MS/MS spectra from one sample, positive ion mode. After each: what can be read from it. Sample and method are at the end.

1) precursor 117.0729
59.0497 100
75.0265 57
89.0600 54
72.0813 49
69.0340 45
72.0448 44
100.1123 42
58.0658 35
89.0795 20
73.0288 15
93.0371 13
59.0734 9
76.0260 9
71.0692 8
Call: Neutral losses: CO to 89.0795, C3H6 to 75.0265. RT = 9.5 min

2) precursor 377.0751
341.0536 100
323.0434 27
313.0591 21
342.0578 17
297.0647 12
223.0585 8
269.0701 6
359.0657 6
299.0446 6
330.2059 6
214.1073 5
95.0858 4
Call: Neutral losses: 3 H2O to 323.0434, CH2O2 + H2O to 313.0591. Formula candidates: C12H17N4O8S+ (88% of fragment height). RT = 9.5 min

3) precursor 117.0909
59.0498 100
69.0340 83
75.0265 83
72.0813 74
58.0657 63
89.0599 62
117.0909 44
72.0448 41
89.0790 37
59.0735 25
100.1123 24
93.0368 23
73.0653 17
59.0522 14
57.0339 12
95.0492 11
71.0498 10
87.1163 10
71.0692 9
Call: Best ion formula, uncertain: C6H13O2+. Some main peaks are unassigned, so the spectrum may be mixed. RT = 9.5 min

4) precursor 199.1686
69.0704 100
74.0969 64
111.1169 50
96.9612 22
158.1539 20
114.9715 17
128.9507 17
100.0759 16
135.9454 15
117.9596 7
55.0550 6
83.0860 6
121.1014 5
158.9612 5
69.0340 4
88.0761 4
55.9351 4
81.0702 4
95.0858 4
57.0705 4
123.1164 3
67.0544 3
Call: Composition C12H23O2+; not identified further. This scan alone may not settle the call. Some main peaks are unassigned, so the spectrum may be mixed. RT = 9.5 min

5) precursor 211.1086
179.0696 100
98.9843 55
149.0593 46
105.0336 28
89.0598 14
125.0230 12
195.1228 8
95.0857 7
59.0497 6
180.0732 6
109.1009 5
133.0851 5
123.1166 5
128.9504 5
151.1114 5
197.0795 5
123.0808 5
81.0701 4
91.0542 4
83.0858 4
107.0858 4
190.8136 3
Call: Composition C8H20O4P+; not identified further. This scan alone may not settle the call. Some main peaks are unassigned, so the spectrum may be mixed. RT = 9.5 min

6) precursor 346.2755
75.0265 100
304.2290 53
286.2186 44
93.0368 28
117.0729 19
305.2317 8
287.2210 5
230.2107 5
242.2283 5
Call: Neutral losses: C3H6 to 304.2290. Formula candidates: C19H40NO2S+ (79% of fragment height). RT = 9.6 min

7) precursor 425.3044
81.0703 100 <C6H9+>
95.0858 78 <C7H11+>
229.1587 68 <C16H21O+ loss of C12H20O2>
153.0542 55 <C8H9O3+>
109.1014 42 <C8H13+>
107.0855 41 <C8H11+>
251.1794 38 <C19H23+ loss of C9H18O3>
425.3046 38 <C28H41O3+ (precursor)>
201.1278 36 <C14H17O+>
67.0548 35 <C5H7+>
69.0705 34 <C5H9+>
83.0859 29 <C6H11+>
121.1015 25 <C9H13+>
380.2220 25
154.0581 24
97.1014 14 <C7H13+>
71.0861 13 <C5H11+>
91.0548 12 <C7H7+>
163.1480 12 <C12H19+>
227.1419 12 <C16H19O+ loss of C12H22O2>
257.1534 11 <C17H21O2+ loss of C11H20O>
135.1166 11 <C10H15+>
Call: Best ion formula, uncertain: C28H41O3+. This scan alone may not settle the call. RT = 9.6 min

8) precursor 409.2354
161.1319 100 <C12H17+>
97.0649 71 <C6H9O+>
123.0802 68 <C8H11O+>
133.1009 65 <C10H13+>
119.0854 65 <C9H11+>
176.1190 50 <C12H16O+•>
111.0804 49 <C7H11O+>
145.1008 47 <C11H13+>
95.0857 43 <C7H11+>
171.1161 42 <C13H15+>
149.0957 40 <C10H13O+>
159.1161 40 <C12H15+>
157.1006 39 <C12H13+>
161.0956 39 <C11H13O+>
107.0855 37 <C8H11+>
131.0853 34 <C10H11+>
187.1111 34 <C13H15O+>
137.0959 33 <C9H13O+>
175.1113 33 <C12H15O+>
121.1010 33 <C9H13+>
147.1164 33 <C11H15+>
285.1840 31 <C19H25O2+ loss of C7H8O2>
Call: Best ion formula, uncertain: C26H33O4+. This scan alone may not settle the call. RT = 9.6 min

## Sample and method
Organisms in the study include: Bacteria, Fungi
MS platform: Q Exactive Plus
Study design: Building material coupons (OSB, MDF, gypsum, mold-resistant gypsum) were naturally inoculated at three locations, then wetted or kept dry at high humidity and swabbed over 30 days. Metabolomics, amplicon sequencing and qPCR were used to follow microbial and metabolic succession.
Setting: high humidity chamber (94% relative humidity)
Material: building material coupon swab
Dataset: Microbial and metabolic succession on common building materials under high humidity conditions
Keywords: metabolomics, built environment
Repository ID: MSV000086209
